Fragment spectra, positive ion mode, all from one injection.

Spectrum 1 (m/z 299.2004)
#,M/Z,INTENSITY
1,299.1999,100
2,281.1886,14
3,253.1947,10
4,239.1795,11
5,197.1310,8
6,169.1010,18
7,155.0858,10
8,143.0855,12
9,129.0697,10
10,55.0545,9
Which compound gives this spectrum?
Likely 15-deoxy-PGJ2, CCCCCC=CC=C1C(=O)C=CC1CC=CCCCC(=O)O (C20H28O3, [M+H-H2O]+). RT 5.8 min.
Annotated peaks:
- 299.1999 = precursor
- 253.1947 = C19H25+ (CH2O2 lost)
- 239.1795 = C18H23+ (C2H4O2 lost)
- 169.1010 = C13H13+ (C7H14O2 lost)
- 155.0858 = C12H11+ (C8H16O2 lost)
- 143.0855 = C11H11+ (C9H16O2 lost)
- 129.0697 = C10H9+ (C10H18O2 lost)
- 55.0545 = C4H7+
Possible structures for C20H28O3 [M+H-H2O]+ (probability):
- 15-deoxy-PGJ2, CCCCCC=CC=C1C(=O)C=CC1CC=CCCCC(=O)O (70%)
- 15-deoxy-Delta(12,14)-prostaglandin A2, CCCCCC=CC=C1C=CC(=O)C1CC=CCCCC(=O)O (6%)
- CCCCCCC=CC1C=CC(=O)C1CC=CC1CCC(=O)O1 (4%)
- none of these (20%)

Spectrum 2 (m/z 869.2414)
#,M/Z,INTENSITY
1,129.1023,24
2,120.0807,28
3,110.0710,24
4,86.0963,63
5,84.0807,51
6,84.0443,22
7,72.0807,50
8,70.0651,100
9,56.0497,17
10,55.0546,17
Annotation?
Fragments with one fitting formula: 129.1023 C6H13N2O+, 120.0807 C8H10N+, 110.0710 C5H8N3+, 86.0963 C5H12N+, 84.0807 C5H10N+, 84.0443 C4H6NO+, 72.0807 C4H10N+, 70.0651 C4H8N+, 56.0497 C3H6N+, 55.0546 C4H7+. Possible markers: 120.0807 (phenylalanine immonium), 110.0710 (histidine immonium), 86.0963 (leucine or isoleucine immonium). No formula scored well. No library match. RT 5.4 min.

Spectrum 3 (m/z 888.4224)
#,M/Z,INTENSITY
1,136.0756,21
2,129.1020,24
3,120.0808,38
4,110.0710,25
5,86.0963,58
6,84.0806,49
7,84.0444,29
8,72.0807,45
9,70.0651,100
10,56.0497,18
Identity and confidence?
Fragments with one fitting formula: 136.0756 C8H10NO+, 129.1020 C6H13N2O+, 120.0808 C8H10N+, 110.0710 C5H8N3+, 86.0963 C5H12N+, 84.0806 C5H10N+, 84.0444 C4H6NO+, 72.0807 C4H10N+, 70.0651 C4H8N+, 56.0497 C3H6N+. Possible markers: 136.0756 (tyrosine immonium), 120.0808 (phenylalanine immonium), 110.0710 (histidine immonium). No formula scored well. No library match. RT 5.4 min.

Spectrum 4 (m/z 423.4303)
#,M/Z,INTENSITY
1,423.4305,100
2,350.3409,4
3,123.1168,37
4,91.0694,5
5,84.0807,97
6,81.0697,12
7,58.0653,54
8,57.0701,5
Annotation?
[M+H]+ of C27H54N2O; probably N-(2,2,6,6-tetramethylpiperidin-4-yl)octadecanamide, CCCCCCCCCCCCCCCCCC(=O)NC1CC(C)(C)NC(C)(C)C1 or a near isomer. Likely class: Fatty Acyls. RT 7.6 min.
Annotated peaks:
- 423.4305 = precursor
- 350.3409 = C23H44NO+ (C4H11N lost)
- 123.1168 = C9H15+
- 84.0807 = C5H10N+
- 81.0697 = C6H9+
- 58.0653 = C3H8N+
- 57.0701 = C4H9+
Possible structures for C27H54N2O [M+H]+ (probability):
- N-(2,2,6,6-tetramethylpiperidin-4-yl)octadecanamide, CCCCCCCCCCCCCCCCCC(=O)NC1CC(C)(C)NC(C)(C)C1 (78%)
- none of these (22%)

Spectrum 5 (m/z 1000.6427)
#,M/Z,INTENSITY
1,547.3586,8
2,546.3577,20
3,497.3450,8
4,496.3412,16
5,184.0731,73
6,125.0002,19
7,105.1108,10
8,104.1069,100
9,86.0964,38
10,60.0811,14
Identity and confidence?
Fragments with one fitting formula: 104.1069 C5H14NO+, 86.0964 C5H12N+, 60.0811 C3H10N+. Possible markers: 104.1069 (choline). No formula scored well. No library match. RT 7.6 min.

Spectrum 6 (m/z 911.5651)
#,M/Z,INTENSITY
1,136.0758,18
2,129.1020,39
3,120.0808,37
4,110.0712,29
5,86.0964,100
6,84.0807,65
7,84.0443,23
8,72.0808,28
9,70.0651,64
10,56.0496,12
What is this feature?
Fragments with one fitting formula: 136.0758 C8H10NO+, 129.1020 C6H13N2O+, 120.0808 C8H10N+, 110.0712 C5H8N3+, 86.0964 C5H12N+, 84.0807 C5H10N+, 84.0443 C4H6NO+, 72.0808 C4H10N+, 70.0651 C4H8N+, 56.0496 C3H6N+. Possible markers: 136.0758 (tyrosine immonium), 120.0808 (phenylalanine immonium), 110.0712 (histidine immonium). No formula scored well. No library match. RT 5.5 min.

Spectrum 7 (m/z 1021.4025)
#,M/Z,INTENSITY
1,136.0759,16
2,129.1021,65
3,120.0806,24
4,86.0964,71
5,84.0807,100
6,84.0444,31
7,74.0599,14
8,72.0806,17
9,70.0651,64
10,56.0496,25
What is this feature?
Fragments with one fitting formula: 136.0759 C8H10NO+, 129.1021 C6H13N2O+, 120.0806 C8H10N+, 86.0964 C5H12N+, 84.0807 C5H10N+, 84.0444 C4H6NO+, 74.0599 C3H8NO+, 72.0806 C4H10N+, 70.0651 C4H8N+, 56.0496 C3H6N+. Possible markers: 136.0759 (tyrosine immonium), 120.0806 (phenylalanine immonium), 86.0964 (leucine or isoleucine immonium). No formula scored well. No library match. RT 5.3 min.

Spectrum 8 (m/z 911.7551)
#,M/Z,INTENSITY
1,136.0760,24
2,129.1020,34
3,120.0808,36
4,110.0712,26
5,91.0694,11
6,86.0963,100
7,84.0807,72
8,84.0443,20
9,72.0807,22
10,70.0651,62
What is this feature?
Fragments with one fitting formula: 136.0760 C8H10NO+, 129.1020 C6H13N2O+, 120.0808 C8H10N+, 110.0712 C5H8N3+, 86.0963 C5H12N+, 84.0807 C5H10N+, 84.0443 C4H6NO+, 72.0807 C4H10N+, 70.0651 C4H8N+. Possible markers: 136.0760 (tyrosine immonium), 120.0808 (phenylalanine immonium), 110.0712 (histidine immonium). No formula scored well. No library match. RT 5.6 min.

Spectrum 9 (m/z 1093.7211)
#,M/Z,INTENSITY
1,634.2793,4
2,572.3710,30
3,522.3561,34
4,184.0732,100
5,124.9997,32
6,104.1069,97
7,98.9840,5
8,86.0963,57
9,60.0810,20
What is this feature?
Fragments with one fitting formula: 104.1069 C5H14NO+, 86.0963 C5H12N+, 60.0810 C3H10N+. Possible markers: 104.1069 (choline). No formula scored well. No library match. RT 7.8 min.

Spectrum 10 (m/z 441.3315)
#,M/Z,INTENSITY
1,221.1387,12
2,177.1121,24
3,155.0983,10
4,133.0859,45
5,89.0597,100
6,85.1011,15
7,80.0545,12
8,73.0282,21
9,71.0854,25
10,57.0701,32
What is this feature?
Tentative composition C24H45N2O5+. This ion alone may not settle the call. RT 8.2 min.
Annotated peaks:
- 85.1011 = C6H13+
- 73.0282 = C3H5O2+
- 71.0854 = C5H11+
- 57.0701 = C4H9+

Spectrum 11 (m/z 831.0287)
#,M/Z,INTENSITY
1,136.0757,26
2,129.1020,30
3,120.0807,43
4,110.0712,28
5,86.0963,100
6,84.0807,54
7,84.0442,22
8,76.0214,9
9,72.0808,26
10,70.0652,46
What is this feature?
Fragments with one fitting formula: 136.0757 C8H10NO+, 129.1020 C6H13N2O+, 120.0807 C8H10N+, 110.0712 C5H8N3+, 86.0963 C5H12N+, 84.0807 C5H10N+, 84.0442 C4H6NO+, 72.0808 C4H10N+, 70.0652 C4H8N+. Possible markers: 136.0757 (tyrosine immonium), 120.0807 (phenylalanine immonium), 110.0712 (histidine immonium). No formula scored well. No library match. RT 6.0 min.

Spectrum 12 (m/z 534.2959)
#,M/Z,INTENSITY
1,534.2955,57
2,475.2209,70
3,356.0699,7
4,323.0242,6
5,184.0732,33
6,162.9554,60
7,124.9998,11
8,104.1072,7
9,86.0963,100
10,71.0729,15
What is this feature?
Likely formula C24H50NO7P ([M+K]+, ion C24H50KNO7P+). Likely class: Glycerophospholipids. RT 7.5 min.
Annotated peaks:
- 534.2955 = precursor
- 475.2209 = C21H41KO7P+ (C3H9N lost)
- 162.9554 = C2H5KO4P+
- 104.1072 = C5H14NO+
- 86.0963 = C5H12N+

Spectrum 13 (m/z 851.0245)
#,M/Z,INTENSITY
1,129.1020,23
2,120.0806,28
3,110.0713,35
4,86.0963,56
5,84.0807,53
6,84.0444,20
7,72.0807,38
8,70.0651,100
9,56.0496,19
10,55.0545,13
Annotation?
Fragments with one fitting formula: 129.1020 C6H13N2O+, 120.0806 C8H10N+, 110.0713 C5H8N3+, 86.0963 C5H12N+, 84.0807 C5H10N+, 84.0444 C4H6NO+, 72.0807 C4H10N+, 70.0651 C4H8N+, 56.0496 C3H6N+, 55.0545 C4H7+. Possible markers: 120.0806 (phenylalanine immonium), 110.0713 (histidine immonium), 86.0963 (leucine or isoleucine immonium). No formula scored well. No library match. RT 5.2 min.

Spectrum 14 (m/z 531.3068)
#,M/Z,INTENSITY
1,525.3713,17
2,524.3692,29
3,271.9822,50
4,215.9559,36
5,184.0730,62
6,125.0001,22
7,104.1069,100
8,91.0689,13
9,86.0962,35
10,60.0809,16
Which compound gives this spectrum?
Fragments with one fitting formula: 104.1069 C5H14NO+, 86.0962 C5H12N+, 60.0809 C3H10N+. Possible markers: 104.1069 (choline). No formula scored well. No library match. RT 8.2 min.

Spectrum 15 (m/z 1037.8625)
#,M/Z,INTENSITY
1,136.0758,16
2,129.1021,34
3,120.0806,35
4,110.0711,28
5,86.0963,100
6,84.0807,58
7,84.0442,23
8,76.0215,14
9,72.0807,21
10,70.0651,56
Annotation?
Fragments with one fitting formula: 136.0758 C8H10NO+, 129.1021 C6H13N2O+, 120.0806 C8H10N+, 110.0711 C5H8N3+, 86.0963 C5H12N+, 84.0807 C5H10N+, 84.0442 C4H6NO+, 72.0807 C4H10N+, 70.0651 C4H8N+. Possible markers: 136.0758 (tyrosine immonium), 120.0806 (phenylalanine immonium), 110.0711 (histidine immonium). No formula scored well. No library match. RT 5.7 min.

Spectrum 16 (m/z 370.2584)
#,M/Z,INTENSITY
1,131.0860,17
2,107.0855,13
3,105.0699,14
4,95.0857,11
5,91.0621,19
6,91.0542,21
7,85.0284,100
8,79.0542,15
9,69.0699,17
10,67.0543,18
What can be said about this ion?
Tentatively the lipid CAR 13:2;O (C20H35NO5, [M+H]+). RT 6.5 min.
Annotated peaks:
- 131.0860 = C10H11+
- 107.0855 = C8H11+
- 105.0699 = C8H9+
- 95.0857 = C7H11+
- 91.0542 = C7H7+
- 85.0284 = C4H5O2+
- 79.0542 = C6H7+
- 69.0699 = C5H9+
- 67.0543 = C5H7+

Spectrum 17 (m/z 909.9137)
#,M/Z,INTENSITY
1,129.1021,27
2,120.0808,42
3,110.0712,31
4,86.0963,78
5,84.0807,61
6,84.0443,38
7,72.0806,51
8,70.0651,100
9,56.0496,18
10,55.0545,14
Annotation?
Fragments with one fitting formula: 129.1021 C6H13N2O+, 120.0808 C8H10N+, 110.0712 C5H8N3+, 86.0963 C5H12N+, 84.0807 C5H10N+, 84.0443 C4H6NO+, 72.0806 C4H10N+, 70.0651 C4H8N+, 56.0496 C3H6N+, 55.0545 C4H7+. Possible markers: 120.0808 (phenylalanine immonium), 110.0712 (histidine immonium), 86.0963 (leucine or isoleucine immonium). No formula scored well. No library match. RT 5.4 min.

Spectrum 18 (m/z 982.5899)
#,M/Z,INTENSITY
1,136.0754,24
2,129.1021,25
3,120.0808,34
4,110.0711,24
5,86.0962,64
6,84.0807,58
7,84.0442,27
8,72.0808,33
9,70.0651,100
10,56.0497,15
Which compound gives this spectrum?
Tentative composition C45H80N11O13+. This ion alone may not settle the call. RT 5.3 min.
Annotated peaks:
- 136.0754 = C8H10NO+
- 129.1021 = C6H13N2O+
- 120.0808 = C8H10N+
- 110.0711 = C5H8N3+
- 86.0962 = C5H12N+
- 84.0807 = C5H10N+
- 84.0442 = C4H6NO+
- 72.0808 = C4H10N+
- 70.0651 = C4H8N+
- 56.0497 = C3H6N+

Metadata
Species: Mus musculus
Acquired on: Q Exactive
Run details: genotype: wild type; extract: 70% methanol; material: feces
Study: BAAT knockout mouse metabolome
